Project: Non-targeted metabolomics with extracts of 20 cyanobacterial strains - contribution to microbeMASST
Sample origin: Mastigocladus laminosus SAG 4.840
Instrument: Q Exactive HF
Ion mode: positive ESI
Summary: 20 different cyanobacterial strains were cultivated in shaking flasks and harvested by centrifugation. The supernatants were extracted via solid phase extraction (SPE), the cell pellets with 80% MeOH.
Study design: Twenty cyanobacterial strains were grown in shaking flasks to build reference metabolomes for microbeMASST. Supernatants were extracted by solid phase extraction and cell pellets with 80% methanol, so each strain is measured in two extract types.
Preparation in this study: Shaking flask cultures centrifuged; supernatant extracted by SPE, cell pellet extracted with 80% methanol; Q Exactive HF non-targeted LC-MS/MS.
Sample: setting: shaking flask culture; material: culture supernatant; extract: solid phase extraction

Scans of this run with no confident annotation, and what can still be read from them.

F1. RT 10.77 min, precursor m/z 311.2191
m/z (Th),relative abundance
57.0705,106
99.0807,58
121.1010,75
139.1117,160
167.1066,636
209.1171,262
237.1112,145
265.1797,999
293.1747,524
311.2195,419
Best ion formula, uncertain: C16H32NaO4+. The call may need more than this one scan.

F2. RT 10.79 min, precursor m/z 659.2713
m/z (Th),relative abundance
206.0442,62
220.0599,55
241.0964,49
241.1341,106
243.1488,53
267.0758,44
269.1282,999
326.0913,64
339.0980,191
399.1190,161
Likely formula C35H38N4O9 ([M+H]+, ion C35H39N4O9+). Likely class: Tetrapyrroles and derivatives. Confidence 0.86.
Assigned peaks: m/z 241.1341 C15H17N2O+ | m/z 243.1488 C15H19N2O+ | m/z 269.1282 C16H17N2O2+ | m/z 339.0980 C18H15N2O5+ | m/z 399.1190 C20H19N2O7+

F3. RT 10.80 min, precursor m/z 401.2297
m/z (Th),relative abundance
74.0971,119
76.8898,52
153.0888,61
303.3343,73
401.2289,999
Best ion formula, uncertain: C22H34NaO5+.

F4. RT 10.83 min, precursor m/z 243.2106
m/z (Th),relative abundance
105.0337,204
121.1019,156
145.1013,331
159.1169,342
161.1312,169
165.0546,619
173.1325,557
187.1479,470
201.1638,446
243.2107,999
Ion formula C18H27+; adduct and structure open. Confidence 1.00.
Chance of each structure: CC(=CCO)C1=CC2=C(CCCC1)CCCC2(C)C as [M+H-H2O]+ (0.06) | CC1=CCC2(O)C(C)(C)C3CC1C2(C)CC3=C(C)C as [M+H-H2O]+ (0.04) | C=C1C=C2CCC3CCCC2(C3C)C2C1C2(C)C as [M+H]+ (0.03) | other (0.87)
Assigned peaks: m/z 121.1019 C9H13+ (loss of C9H14) | m/z 145.1013 C11H13+ (loss of C7H14) | m/z 159.1169 C12H15+ (loss of C6H12) | m/z 173.1325 C13H17+ (loss of C5H10) | m/z 187.1479 C14H19+ (loss of C4H8) | m/z 201.1638 C15H21+ (loss of C3H6) | m/z 243.2107 C18H27+ (precursor)

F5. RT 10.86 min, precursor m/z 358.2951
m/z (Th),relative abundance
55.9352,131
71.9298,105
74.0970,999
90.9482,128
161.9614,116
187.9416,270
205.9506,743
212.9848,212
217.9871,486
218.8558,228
Best ion formula, uncertain: C20H40NO4+. Some main peaks are unassigned, so the spectrum may be mixed.

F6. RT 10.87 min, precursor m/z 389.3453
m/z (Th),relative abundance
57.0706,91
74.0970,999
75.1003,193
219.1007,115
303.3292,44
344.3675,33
Best ion formula, uncertain: C22H46NO4+. The selected precursor is its M+1 isotope peak. Confidence 0.81.

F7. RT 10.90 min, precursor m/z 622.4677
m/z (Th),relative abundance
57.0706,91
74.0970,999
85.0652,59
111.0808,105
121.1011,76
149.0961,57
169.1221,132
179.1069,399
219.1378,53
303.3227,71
Ranked ion formulas (unconfirmed): C36H64NO7+, score 0.81. If C36H64NO7+: peaks explained: 219.1378 C14H19O2+, 179.1069 C11H15O2+, 169.1221 C10H17O2+, 149.0961 C10H13O+, 121.1011 C9H13+, 111.0808 C7H11O+, 85.0652 C5H9O+, 74.0970 C4H12N+, 57.0706 C4H9+. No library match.

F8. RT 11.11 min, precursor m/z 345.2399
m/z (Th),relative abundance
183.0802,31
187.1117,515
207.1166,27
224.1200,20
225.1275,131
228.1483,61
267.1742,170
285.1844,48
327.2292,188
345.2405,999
Best ion formula, uncertain: C20H34NaO3+. Another ion of the same compound would help confirm this. Confidence 0.84.
Assigned peaks: m/z 187.1117 C13H15O+ (loss of C7H19NaO2) | m/z 228.1483 C14H21NaO+• | m/z 345.2405 C20H34NaO3+ (precursor)

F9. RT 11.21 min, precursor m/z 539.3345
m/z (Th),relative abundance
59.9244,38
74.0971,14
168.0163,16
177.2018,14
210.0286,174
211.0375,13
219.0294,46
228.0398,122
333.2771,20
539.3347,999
Best ion formula, uncertain: C31H48NaO6+. Confidence 0.62.
Chance of each structure for C31H48O6 [M+Na]+: Fusidic acid, CC(=O)OC1CC2(C)C(CC(O)C3C4(C)CCC(O)C(C)C4CCC32C)C1=C(CCC=C(C)C)C(=O)O (0.18) | other (0.82)
Assigned peaks: m/z 210.0286 C11H7NaO3+• | m/z 211.0375 C11H8NaO3+ | m/z 219.0294 C11H7O5+ | m/z 228.0398 C11H9NaO4+• | m/z 333.2771 C20H38NaO2+ | m/z 539.3347 C31H48NaO6+ (precursor)

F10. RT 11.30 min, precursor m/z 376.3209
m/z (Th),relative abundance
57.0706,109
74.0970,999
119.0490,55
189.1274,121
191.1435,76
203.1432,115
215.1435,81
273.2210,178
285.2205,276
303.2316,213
Best ion formula, uncertain: C24H42NO2+. Confidence 0.85.
Assigned peaks: m/z 57.0706 C4H9+ | m/z 74.0970 C4H12N+ | m/z 119.0490 C8H7O+ | m/z 189.1274 C13H17O+ (loss of C11H25NO) | m/z 191.1435 C13H19O+ (loss of C11H23NO) | m/z 203.1432 C14H19O+ (loss of C10H23NO) | m/z 273.2210 C19H29O+ (loss of C5H13NO)

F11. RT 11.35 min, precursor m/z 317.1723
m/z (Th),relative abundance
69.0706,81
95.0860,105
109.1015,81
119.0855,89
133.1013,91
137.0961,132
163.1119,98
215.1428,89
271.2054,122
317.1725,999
Likely formula C17H26O4 ([M+Na]+, ion C17H26NaO4+). Another ion of the same compound would help confirm this. Confidence 0.75.
Assigned peaks: m/z 69.0706 C5H9+ | m/z 95.0860 C7H11+ | m/z 109.1015 C8H13+ | m/z 119.0855 C9H11+ (loss of C8H15NaO4) | m/z 133.1013 C10H13+ (loss of C7H13NaO4) | m/z 137.0961 C9H13O+ (loss of C8H13NaO3) | m/z 163.1119 C11H15O+ (loss of C6H11NaO3) | m/z 215.1428 C15H19O+ (loss of C2H7NaO3) | m/z 317.1725 C17H26NaO4+ (precursor)

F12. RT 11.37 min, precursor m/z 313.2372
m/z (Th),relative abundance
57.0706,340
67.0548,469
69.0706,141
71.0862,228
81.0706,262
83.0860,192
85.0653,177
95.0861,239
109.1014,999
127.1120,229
Likely formula C18H32O4 ([M+H]+, ion C18H33O4+). Confidence 0.72.
Assigned peaks: m/z 57.0706 C4H9+ | m/z 67.0548 C5H7+ | m/z 69.0706 C5H9+ | m/z 71.0862 C5H11+ | m/z 81.0706 C6H9+ | m/z 83.0860 C6H11+ | m/z 85.0653 C5H9O+ | m/z 95.0861 C7H11+ | m/z 109.1014 C8H13+ | m/z 127.1120 C8H15O+ (loss of C10H18O3)

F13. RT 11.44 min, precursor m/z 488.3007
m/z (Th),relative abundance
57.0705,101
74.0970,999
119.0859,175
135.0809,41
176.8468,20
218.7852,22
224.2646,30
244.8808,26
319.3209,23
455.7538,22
Ranked ion formulas (unconfirmed): C28H42NO6+, score 0.65. If C28H42NO6+: fragment formulas: 135.0809 C9H11O+, 119.0859 C9H11+, 57.0705 C4H9+. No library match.

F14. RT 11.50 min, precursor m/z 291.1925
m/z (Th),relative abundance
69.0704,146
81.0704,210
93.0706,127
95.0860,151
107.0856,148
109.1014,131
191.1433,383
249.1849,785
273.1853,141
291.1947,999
Fragments with one fitting formula: 109.1014 C8H13+, 107.0856 C8H11+, 95.0860 C7H11+, 81.0704 C6H9+, 69.0704 C5H9+. No formula scored well. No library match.

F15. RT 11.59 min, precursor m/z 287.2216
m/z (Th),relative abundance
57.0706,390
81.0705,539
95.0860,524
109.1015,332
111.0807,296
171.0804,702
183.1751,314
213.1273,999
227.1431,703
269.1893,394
Best ion formula, uncertain: C16H31O4+. Confidence 0.87.
Assigned peaks: m/z 57.0706 C4H9+ | m/z 81.0705 C6H9+ | m/z 95.0860 C7H11+ (loss of C9H20O4) | m/z 109.1015 C8H13+ (loss of C8H18O4) | m/z 111.0807 C7H11O+ (loss of C9H20O3) | m/z 183.1751 C12H23O+ (loss of C4H8O3)

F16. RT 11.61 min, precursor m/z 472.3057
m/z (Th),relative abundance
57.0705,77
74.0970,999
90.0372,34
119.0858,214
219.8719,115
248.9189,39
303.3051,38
Ranked ion formulas (unconfirmed): C28H42NO5+, score 0.88. If C28H42NO5+: fragment formulas: 119.0858 C9H11+, 74.0970 C4H12N+, 57.0705 C4H9+. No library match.

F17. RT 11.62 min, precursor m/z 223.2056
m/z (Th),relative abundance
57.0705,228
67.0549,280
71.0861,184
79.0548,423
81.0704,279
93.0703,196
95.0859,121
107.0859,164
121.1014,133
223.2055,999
Likely formula C15H26O ([M+H]+, ion C15H27O+). Confidence 0.73.
Chance of each structure for C15H26O [M+H]+: nerolidol, C=CC(C)(O)CCC=C(C)CCC=C(C)C (0.11) | Bisabolol, CC(C)=CCCC(C)(O)C1CC=C(C)CC1 (0.09) | other (0.80)
Assigned peaks: m/z 57.0705 C4H9+ (loss of C11H18O) | m/z 67.0549 C5H7+ (loss of C10H20O) | m/z 71.0861 C5H11+ (loss of C10H16O) | m/z 79.0548 C6H7+ (loss of C9H20O) | m/z 81.0704 C6H9+ (loss of C9H18O) | m/z 93.0703 C7H9+ (loss of C8H18O) | m/z 95.0859 C7H11+ (loss of C8H16O) | m/z 107.0859 C8H11+ (loss of C7H16O) | m/z 121.1014 C9H13+ (loss of C6H14O) | m/z 223.2055 C15H27O+ (precursor)

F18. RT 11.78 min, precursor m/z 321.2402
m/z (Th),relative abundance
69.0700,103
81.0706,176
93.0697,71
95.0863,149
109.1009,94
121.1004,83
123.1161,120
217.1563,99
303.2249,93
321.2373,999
Fragments with one fitting formula: 93.0697 C7H9+, 69.0700 C5H9+. No formula scored well. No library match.

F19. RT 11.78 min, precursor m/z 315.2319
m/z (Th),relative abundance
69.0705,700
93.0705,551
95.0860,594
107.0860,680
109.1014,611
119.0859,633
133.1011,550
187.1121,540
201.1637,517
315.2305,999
Ranked ion formulas (unconfirmed): C21H31O2+, score 0.83. If C21H31O2+: peaks explained: 201.1637 C15H21+, 187.1121 C13H15O+, 133.1011 C10H13+, 119.0859 C9H11+, 109.1014 C8H13+, 107.0860 C8H11+, 95.0860 C7H11+, 93.0705 C7H9+, 69.0705 C5H9+. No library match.

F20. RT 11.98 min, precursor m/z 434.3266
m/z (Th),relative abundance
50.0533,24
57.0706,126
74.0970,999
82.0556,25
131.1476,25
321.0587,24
Ranked ion formulas (unconfirmed): C26H44NO4+, score 0.68. If right, neutral C26H43NO4, [M+H]+. If C26H44NO4+: main product ions: 74.0970 C4H12N+, 57.0706 C4H9+. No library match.

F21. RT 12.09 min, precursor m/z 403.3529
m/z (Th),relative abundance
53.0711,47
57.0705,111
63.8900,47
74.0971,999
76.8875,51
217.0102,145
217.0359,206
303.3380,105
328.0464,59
Fragments with one fitting formula: 74.0971 C4H12N+. Ranked ion formulas (unconfirmed): C22H47N2O4+, score 0.15. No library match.

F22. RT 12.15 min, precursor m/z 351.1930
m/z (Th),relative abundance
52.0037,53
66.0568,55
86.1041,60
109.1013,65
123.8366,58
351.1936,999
Ion formula C21H28NaO3+; adduct and structure open. Another ion of the same compound would help confirm this.

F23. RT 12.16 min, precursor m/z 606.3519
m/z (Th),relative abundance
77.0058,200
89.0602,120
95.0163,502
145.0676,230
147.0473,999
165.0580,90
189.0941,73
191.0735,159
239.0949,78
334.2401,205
Fragments with one fitting formula: 89.0602 C4H9O2+. No formula scored well. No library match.

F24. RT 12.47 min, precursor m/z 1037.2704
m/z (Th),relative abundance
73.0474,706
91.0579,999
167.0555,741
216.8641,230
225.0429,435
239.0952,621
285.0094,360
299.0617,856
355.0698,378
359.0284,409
Likely siloxane background ion. Confidence 0.95.

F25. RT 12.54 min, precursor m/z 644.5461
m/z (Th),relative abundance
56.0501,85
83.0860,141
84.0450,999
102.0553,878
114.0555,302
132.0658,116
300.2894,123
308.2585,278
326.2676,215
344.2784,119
Likely formula C37H73NO7 ([M+H]+, ion C37H74NO7+). Confidence 0.74.
Assigned peaks: m/z 56.0501 C3H6N+ | m/z 83.0860 C6H11+ | m/z 84.0450 C4H6NO+ | m/z 102.0553 C4H8NO2+ | m/z 114.0555 C5H8NO2+ | m/z 132.0658 C5H10NO3+ | m/z 308.2585 C19H34NO2+

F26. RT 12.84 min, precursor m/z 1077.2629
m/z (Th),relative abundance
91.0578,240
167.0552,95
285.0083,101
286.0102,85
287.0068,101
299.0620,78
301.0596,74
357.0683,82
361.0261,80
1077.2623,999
No formula scored well. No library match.

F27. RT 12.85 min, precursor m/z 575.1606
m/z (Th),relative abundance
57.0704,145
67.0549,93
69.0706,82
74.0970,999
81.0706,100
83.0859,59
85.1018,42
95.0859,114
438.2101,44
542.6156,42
Fragments with one fitting formula: 95.0859 C7H11+, 83.0859 C6H11+, 74.0970 C4H12N+, 57.0704 C4H9+. No formula scored well. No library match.

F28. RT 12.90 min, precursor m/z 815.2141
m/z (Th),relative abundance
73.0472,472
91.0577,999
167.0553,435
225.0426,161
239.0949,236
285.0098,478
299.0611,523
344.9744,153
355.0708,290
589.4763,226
Likely siloxane background ion. Confidence 0.95.

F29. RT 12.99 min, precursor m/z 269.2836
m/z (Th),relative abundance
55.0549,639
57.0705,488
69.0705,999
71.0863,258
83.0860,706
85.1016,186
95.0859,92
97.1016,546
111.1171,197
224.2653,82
A weak lead: FOH 18:1, C18H36O, [M+H]+. Confidence 0.63.
Assigned peaks: m/z 55.0549 C4H7+ | m/z 57.0705 C4H9+ | m/z 69.0705 C5H9+ | m/z 71.0863 C5H11+ (loss of C13H26O) | m/z 83.0860 C6H11+ (loss of C12H26O) | m/z 85.1016 C6H13+ (loss of C12H24O) | m/z 95.0859 C7H11+ (loss of C11H26O) | m/z 97.1016 C7H13+ (loss of C11H24O) | m/z 111.1171 C8H15+ (loss of C10H22O)

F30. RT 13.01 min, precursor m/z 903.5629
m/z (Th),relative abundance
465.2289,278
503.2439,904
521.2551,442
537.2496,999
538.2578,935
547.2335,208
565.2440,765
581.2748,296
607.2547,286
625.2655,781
Tentatively C=Cc1c(C)c2cc3nc(c4c5nc(cc6[nH]c(cc1[nH]2)c(C)c6CC)C(C)=C5C(=O)OC4(O)C(=O)OC)C(CCC(=O)OCC=C(C)CCCC(C)CCCC(C)CCCC(C)C)C3C or a related isomer (C55H74N4O7, [M+H]+). Likely class: Tetrapyrroles and derivatives. Confidence 0.61.
Chance of each structure for C55H74N4O7 [M+H]+: C=Cc1c(C)c2cc3nc(c4c5nc(cc6[nH]c(cc1[nH]2)c(C)c6CC)C(C)=C5C(=O)OC4(O)C(=O)OC)C(CCC(=O)OCC=C(C)CCCC(C)CCCC(C)CCCC(C)C)C3C (0.61) | other (0.39)
Assigned peaks: m/z 503.2439 C31H35O6+ | m/z 537.2496 C32H33N4O4+ | m/z 538.2578 C32H34N4O4+• | m/z 547.2335 C30H33N3O7+• | m/z 625.2655 C35H37N4O7+

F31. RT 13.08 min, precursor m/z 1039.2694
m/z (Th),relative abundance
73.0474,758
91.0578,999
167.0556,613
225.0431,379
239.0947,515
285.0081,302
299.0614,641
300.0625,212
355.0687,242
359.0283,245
Likely siloxane background ion. Confidence 0.95.

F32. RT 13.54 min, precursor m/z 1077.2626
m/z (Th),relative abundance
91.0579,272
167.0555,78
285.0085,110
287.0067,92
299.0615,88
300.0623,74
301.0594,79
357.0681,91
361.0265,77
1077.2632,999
No formula scored well. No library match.

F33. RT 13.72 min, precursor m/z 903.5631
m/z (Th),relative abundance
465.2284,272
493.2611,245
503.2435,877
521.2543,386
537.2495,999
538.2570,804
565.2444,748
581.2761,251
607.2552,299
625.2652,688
Likely formula C55H74N4O7 ([M+H]+, ion C55H75N4O7+). Likely class: Tetrapyrroles and derivatives. Confidence 0.77.
Chance of each structure for C55H74N4O7 [M+H]+: C=Cc1c(C)c2cc3nc(c4c5nc(cc6[nH]c(cc1[nH]2)c(C)c6CC)C(C)=C5C(=O)OC4(O)C(=O)OC)C(CCC(=O)OCC=C(C)CCCC(C)CCCC(C)CCCC(C)C)C3C (0.57) | other (0.43)
Assigned peaks: m/z 503.2435 C31H35O6+ | m/z 521.2543 C31H37O7+ | m/z 537.2495 C32H33N4O4+ | m/z 538.2570 C29H36N3O7+ | m/z 565.2444 C33H33N4O5+ | m/z 581.2761 C34H37N4O5+ | m/z 607.2552 C35H35N4O6+

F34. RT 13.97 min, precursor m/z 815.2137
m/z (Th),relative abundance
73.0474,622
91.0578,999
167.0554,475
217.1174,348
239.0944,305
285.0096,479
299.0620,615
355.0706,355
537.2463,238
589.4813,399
Likely siloxane background ion. Confidence 0.95.
